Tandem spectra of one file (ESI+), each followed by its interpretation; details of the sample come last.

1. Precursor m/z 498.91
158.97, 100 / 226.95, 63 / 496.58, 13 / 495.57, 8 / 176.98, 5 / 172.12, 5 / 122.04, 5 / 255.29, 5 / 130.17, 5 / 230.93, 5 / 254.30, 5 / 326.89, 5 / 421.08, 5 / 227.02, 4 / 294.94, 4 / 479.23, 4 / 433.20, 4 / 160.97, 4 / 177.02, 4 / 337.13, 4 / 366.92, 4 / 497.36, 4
Reads as inorganic or metal-containing ion. Confidence 0.80. RT = 11.8 min

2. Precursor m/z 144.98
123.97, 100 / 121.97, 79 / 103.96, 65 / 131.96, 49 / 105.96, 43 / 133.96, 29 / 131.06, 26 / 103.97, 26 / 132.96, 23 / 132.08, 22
Reads as inorganic or metal-containing ion. Confidence 0.80. RT = 12.3 min

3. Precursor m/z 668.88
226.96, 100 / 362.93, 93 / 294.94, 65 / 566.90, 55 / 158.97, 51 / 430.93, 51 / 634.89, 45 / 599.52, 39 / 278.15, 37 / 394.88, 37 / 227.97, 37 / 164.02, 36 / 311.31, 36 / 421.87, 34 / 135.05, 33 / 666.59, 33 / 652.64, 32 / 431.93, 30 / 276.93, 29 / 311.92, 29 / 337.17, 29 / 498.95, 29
Reads as inorganic or metal-containing ion. Confidence 0.65. RT = 12.4 min

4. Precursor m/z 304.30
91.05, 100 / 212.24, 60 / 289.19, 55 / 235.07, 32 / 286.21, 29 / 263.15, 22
Tentative composition C21H38N+. A better scan would help confirm this. RT = 12.6 min

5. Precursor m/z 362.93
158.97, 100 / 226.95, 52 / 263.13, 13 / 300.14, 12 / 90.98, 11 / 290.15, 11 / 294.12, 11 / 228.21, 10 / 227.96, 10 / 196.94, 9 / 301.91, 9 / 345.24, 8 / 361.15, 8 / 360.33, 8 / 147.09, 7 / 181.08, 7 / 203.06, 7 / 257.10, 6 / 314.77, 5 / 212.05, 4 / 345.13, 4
Reads as inorganic or metal-containing ion. A better scan would help confirm this. Confidence 0.78. RT = 12.6 min

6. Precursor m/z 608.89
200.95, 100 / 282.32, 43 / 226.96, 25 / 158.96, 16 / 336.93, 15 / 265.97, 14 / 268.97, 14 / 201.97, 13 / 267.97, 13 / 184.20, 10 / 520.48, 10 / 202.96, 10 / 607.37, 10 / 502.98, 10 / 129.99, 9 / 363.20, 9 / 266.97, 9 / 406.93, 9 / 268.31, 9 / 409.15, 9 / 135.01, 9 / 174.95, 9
Reads as inorganic or metal-containing ion. Confidence 0.65. RT = 12.0 min

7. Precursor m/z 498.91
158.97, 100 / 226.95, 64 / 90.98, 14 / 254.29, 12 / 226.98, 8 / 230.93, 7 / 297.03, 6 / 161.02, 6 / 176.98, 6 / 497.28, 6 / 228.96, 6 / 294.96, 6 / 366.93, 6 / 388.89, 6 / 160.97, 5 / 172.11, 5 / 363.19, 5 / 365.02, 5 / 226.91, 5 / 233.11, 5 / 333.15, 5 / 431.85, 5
Reads as inorganic or metal-containing ion. A better scan would help confirm this. Confidence 0.70. RT = 12.4 min

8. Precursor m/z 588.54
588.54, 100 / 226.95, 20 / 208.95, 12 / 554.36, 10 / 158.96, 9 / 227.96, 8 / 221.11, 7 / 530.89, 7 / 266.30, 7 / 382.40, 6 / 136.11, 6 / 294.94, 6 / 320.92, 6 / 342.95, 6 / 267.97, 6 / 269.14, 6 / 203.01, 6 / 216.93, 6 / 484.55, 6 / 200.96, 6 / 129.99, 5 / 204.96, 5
Reads as inorganic or metal-containing ion. Confidence 0.65. RT = 12.0 min

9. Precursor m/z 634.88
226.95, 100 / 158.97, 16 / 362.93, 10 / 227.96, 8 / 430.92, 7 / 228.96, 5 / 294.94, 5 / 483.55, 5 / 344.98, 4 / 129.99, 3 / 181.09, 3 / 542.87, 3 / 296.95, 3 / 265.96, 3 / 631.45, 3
Reads as inorganic or metal-containing ion. Confidence 0.80. RT = 12.2 min

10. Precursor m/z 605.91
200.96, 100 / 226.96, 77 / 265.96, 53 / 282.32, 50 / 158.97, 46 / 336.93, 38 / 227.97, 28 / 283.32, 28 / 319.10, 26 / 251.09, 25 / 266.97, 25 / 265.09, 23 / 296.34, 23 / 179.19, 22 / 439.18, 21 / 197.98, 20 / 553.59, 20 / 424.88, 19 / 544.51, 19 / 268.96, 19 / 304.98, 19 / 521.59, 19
Reads as inorganic or metal-containing ion. Confidence 0.65. RT = 11.8 min

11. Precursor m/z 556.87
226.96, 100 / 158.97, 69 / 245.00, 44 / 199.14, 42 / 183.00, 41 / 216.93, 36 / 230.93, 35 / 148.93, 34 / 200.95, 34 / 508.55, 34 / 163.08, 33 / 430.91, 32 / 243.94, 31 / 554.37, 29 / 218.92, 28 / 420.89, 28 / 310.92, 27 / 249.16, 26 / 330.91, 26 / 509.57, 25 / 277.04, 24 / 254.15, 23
Reads as inorganic or metal-containing ion. Confidence 0.65. RT = 12.6 min

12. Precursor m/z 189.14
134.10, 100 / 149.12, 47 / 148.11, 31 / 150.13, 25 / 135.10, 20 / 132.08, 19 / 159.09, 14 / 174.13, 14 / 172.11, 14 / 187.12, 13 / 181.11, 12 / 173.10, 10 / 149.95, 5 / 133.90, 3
Ion formula C12H17N2+; adduct and structure open. A better scan would help confirm this. Confidence 0.97. RT = 11.9 min

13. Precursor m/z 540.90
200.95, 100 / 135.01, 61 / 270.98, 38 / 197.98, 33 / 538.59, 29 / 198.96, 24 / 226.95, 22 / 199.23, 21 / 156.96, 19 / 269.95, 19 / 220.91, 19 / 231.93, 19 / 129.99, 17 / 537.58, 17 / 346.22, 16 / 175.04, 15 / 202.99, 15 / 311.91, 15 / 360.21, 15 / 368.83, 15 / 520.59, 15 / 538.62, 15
Reads as inorganic or metal-containing ion. Confidence 0.65. RT = 12.7 min

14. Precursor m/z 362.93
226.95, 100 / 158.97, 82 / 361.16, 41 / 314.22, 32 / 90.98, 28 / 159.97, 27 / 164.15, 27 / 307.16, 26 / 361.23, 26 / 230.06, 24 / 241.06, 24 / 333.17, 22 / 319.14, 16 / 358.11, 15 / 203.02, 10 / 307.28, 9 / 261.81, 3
Reads as inorganic or metal-containing ion. A better scan would help confirm this. Confidence 0.73. RT = 12.0 min

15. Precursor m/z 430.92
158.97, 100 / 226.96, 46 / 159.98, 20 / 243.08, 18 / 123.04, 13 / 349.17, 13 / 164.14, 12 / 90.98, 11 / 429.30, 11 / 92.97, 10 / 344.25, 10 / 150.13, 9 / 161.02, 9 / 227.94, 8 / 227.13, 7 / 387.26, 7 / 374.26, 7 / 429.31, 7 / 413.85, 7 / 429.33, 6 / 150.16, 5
Reads as inorganic or metal-containing ion. A better scan would help confirm this. Confidence 0.78. RT = 12.5 min

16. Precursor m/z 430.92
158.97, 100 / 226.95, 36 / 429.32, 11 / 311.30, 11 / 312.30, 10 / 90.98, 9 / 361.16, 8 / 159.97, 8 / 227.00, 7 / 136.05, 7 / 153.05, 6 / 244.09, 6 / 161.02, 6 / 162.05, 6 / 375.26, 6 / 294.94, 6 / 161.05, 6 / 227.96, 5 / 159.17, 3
Reads as inorganic or metal-containing ion. Confidence 0.80. RT = 12.0 min

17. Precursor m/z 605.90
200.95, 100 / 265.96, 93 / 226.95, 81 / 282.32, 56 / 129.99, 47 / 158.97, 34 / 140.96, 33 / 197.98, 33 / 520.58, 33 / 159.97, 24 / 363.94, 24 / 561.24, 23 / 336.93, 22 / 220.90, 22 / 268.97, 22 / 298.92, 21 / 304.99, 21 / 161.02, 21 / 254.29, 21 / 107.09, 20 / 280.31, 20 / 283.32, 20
Reads as inorganic or metal-containing ion. Confidence 0.65. RT = 12.2 min

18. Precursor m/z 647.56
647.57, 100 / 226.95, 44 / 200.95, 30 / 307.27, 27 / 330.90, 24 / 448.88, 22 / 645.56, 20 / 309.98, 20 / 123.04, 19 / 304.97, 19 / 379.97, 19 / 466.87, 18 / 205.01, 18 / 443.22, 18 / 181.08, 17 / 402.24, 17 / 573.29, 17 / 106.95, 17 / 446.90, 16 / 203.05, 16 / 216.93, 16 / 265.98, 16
Reads as inorganic or metal-containing ion. Confidence 0.65. RT = 11.8 min

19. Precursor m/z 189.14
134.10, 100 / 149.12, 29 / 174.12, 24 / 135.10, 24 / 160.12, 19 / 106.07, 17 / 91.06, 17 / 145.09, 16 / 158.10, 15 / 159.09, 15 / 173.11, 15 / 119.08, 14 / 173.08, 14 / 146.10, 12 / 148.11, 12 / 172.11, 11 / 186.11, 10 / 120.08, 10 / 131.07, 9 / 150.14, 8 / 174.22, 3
Tentative composition C12H17N2+. A better scan would help confirm this. RT = 12.4 min

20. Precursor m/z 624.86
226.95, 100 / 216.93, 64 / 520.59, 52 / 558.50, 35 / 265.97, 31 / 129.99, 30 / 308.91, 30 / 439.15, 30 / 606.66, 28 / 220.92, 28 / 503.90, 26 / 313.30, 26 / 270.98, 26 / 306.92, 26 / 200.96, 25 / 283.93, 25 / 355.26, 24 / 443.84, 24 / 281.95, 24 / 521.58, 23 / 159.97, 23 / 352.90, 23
Reads as inorganic or metal-containing ion. Confidence 0.65. RT = 12.4 min

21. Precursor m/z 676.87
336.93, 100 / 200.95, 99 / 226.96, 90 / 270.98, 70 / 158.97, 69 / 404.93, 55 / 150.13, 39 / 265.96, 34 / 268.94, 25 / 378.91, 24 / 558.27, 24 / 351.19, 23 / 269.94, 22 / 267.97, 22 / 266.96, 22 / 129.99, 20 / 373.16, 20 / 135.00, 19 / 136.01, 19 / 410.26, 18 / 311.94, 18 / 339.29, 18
Reads as inorganic or metal-containing ion. Confidence 0.65. RT = 12.1 min

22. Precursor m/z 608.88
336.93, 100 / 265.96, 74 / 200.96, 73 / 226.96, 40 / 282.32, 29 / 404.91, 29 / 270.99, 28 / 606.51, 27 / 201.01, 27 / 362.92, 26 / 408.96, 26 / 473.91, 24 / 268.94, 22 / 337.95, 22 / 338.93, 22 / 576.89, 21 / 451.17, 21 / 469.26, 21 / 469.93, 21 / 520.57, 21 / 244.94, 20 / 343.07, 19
Reads as inorganic or metal-containing ion. Confidence 0.65. RT = 12.5 min

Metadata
Species: Homo sapiens
Mass spectrometer: maXis
Clinical group: cystic fibrosis
Material: sputum
Method: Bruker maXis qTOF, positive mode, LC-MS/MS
Extract: ethyl acetate then methanol
Project: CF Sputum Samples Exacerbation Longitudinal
Tags: cystic fibrosis, sputum
Repository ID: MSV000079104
